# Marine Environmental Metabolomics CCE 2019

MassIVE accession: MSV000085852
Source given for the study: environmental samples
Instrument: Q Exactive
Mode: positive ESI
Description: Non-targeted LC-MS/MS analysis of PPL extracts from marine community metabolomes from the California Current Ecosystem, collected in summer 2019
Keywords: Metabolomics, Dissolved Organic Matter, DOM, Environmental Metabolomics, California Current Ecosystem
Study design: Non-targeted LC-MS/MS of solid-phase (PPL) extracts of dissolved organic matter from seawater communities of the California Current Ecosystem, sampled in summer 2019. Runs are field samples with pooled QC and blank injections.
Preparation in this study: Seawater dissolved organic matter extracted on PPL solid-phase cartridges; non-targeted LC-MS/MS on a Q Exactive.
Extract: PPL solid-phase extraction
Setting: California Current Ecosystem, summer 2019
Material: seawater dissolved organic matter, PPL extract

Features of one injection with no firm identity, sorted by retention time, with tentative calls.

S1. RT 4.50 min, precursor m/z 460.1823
strong (over 25%): m/z 89.0604 [C4H9O2+] / 117.0550 [C5H9O3+]
weak (up to 25%): m/z 133.0861 [C6H13O3+] / 161.0811 [C7H13O4+] / 259.0966 / 301.1075 [C17H17O5+] / 305.1022 / 319.1174 / 333.1339 [C18H21O6+] / 347.1125 [C18H19O7+] / 361.1283 [C19H21O7+ loss of CH9NO4] / 365.1231 [C18H21O8+ loss of C2H9NO3] / 379.1405 [C19H23O8+ loss of CH7NO3] / 393.1169 / 397.1545 / 407.1304 / 411.1288 [C19H23O10+ loss of CH7NO] / 425.1442 [C20H25O10+ loss of H2O + NH3]
Which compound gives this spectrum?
Likely formula C20H26O11 ([M+NH4]+, ion C20H30NO11+).

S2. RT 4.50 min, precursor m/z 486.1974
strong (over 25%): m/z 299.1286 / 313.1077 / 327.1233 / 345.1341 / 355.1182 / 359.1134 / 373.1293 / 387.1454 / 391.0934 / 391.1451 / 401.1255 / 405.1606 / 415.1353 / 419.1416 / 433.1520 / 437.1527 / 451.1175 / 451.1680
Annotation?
Composition C22H32NO11+; not identified further.

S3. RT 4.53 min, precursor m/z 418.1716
strong (over 25%): m/z 217.0856 / 231.1016 / 259.0968 [C15H15O4+] / 263.0920 / 277.1077 [C15H17O5+] / 291.1233 [C16H19O5+] / 295.1179 [C15H19O6+] / 305.1027 [C16H17O6+] / 319.1177 [C17H19O6+ loss of CH9NO4] / 323.1128 [C16H19O7+ loss of C2H9NO3] / 333.0973 [C17H17O7+ loss of CH11NO3] / 337.1285 [C17H21O7+ loss of CH7NO3] / 351.1077 [C17H19O8+ loss of CH9NO2] / 355.1382 / 365.1230 [C18H21O8+ loss of 2 H2O + NH3] / 369.1170 / 383.1329 / 401.1416
Which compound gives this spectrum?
Likely formula C18H24O10 ([M+NH4]+, ion C18H28NO10+).

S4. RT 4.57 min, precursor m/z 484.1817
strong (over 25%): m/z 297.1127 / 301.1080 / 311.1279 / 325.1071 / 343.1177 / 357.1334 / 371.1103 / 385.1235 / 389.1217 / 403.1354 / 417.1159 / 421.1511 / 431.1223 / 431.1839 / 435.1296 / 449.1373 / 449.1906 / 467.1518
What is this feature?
Likely formula C22H26O11 ([M+NH4]+, ion C22H30NO11+).

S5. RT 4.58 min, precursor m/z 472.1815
strong (over 25%): m/z 313.1072 [C18H17O5+] / 317.1021 / 331.1180 [C18H19O6+] / 341.1017 / 345.1339 [C19H21O6+] / 349.1284 [C18H21O7+] / 359.1124 [C19H19O7+] / 373.1275 / 377.1234 [C19H21O8+ loss of C2H9NO3] / 387.1037 / 391.1385 / 405.1160 / 409.1497 [C20H25O9+ loss of CH5NO2] / 419.1259 / 419.1738 / 423.1308 [C20H23O10+ loss of CH7NO] / 437.1417 / 455.1522
What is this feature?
Composition C21H30NO11+; not identified further.

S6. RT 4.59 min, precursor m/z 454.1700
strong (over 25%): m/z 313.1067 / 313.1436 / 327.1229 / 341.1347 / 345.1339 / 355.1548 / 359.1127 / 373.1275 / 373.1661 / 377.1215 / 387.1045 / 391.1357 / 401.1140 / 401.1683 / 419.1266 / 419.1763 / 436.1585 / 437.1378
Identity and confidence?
Ion formula probably C21H28NO10+. This scan alone may not settle the call.

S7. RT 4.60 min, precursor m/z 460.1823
strong (over 25%): m/z 89.0603 [C4H9O2+] / 117.0550 [C5H9O3+] / 259.0964 / 287.0919 / 301.1072 [C17H17O5+] / 305.1021 / 319.1178 [C17H19O6+] / 329.1018 [C18H17O6+] / 333.1337 [C18H21O6+] / 347.1129 [C18H19O7+] / 361.1284 [C19H21O7+ loss of CH9NO4] / 365.1232 [C18H21O8+ loss of C2H9NO3] / 379.1388 [C19H23O8+ loss of CH7NO3] / 393.1175 / 397.1500 [C19H25O9+ loss of CH5NO2] / 407.1296 / 411.1280 / 425.1421
Best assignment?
Likely formula C20H26O11 ([M+NH4]+, ion C20H30NO11+).

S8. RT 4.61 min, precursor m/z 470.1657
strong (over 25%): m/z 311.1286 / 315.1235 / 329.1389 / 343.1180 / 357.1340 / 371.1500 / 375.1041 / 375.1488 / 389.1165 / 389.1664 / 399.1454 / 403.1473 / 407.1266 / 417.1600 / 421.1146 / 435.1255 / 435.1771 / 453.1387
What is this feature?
Ion formula probably C21H28NO11+. This ion alone may not settle the call.

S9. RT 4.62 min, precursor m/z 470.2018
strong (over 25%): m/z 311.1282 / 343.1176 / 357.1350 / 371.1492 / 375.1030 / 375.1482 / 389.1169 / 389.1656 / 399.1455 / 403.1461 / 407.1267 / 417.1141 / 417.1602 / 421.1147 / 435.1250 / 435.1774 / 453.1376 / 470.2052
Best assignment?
Composition C22H32NO10+; not identified further.

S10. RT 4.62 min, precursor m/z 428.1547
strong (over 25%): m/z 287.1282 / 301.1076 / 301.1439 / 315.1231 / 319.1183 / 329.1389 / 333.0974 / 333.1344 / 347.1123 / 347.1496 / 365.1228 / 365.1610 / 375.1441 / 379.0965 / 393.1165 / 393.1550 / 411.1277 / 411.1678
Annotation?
Likely formula C19H22O10 ([M+NH4]+, ion C19H26NO10+).

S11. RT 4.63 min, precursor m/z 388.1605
strong (over 25%): m/z 219.1018 [C13H15O3+] / 247.0965 [C14H15O4+] / 261.1123 [C15H17O4+] / 275.0917 [C15H15O5+] / 279.1228 [C15H19O5+] / 289.1072 [C16H17O5+ loss of CH9NO4] / 293.1021 [C15H17O6+ loss of C2H9NO3] / 307.1176 [C16H19O6+ loss of CH7NO3] / 307.1536 / 311.1127 [C15H19O7+ loss of C2H7NO2] / 321.0970 [C16H17O7+ loss of CH9NO2] / 325.1282 [C16H21O7+ loss of CH5NO2] / 335.1119 / 335.1491 / 339.1074 [C16H19O8+ loss of CH7NO] / 353.1227 / 353.1598 / 371.1308
Which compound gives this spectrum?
Likely formula C17H22O9 ([M+NH4]+, ion C17H26NO9+). Class: Prenol lipids.

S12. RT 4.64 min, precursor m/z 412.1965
strong (over 25%): m/z 271.1334 [C17H19O3+] / 289.1076 / 313.1437 [C19H21O4+ loss of CH9NO4] / 317.1025 [C17H17O6+ loss of C3H13NO2] / 331.1174 [C18H19O6+ loss of C2H11NO2] / 331.1547 [C19H23O5+ loss of CH7NO3] / 334.1300 [C17H20NO6+ loss of C3H10O2] / 335.1143 [C17H19O7+ loss of C3H11NO] / 349.1285 [C18H21O7+ loss of C2H9NO] / 349.1662 [C19H25O6+ loss of CH5NO2] / 359.1119 / 359.1497 [C20H23O6+ loss of 2 H2O + NH3] / 377.1230 / 377.1612 [C20H25O7+ loss of H2O + NH3] / 380.1323 / 394.1489 / 395.1349 / 395.1731
What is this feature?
Composition C20H30NO8+; not identified further.

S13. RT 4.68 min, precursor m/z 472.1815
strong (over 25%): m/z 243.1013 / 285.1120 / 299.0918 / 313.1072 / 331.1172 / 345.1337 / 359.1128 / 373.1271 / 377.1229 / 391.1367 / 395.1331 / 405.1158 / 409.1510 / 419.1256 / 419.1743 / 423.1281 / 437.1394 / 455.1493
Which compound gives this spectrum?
Likely formula C21H26O11 ([M+NH4]+, ion C21H30NO11+).

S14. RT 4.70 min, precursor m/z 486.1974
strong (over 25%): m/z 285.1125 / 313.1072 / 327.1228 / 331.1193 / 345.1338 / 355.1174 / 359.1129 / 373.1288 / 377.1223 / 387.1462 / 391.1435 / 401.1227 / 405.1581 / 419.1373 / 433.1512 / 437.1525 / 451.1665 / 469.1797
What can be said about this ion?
Likely formula C22H28O11 ([M+NH4]+, ion C22H32NO11+).

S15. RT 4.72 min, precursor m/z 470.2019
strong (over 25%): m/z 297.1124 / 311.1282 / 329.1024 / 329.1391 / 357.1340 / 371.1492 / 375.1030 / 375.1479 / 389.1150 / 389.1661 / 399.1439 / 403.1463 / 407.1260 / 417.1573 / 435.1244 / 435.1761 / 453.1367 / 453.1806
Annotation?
Likely formula C22H28O10 ([M+NH4]+, ion C22H32NO10+).
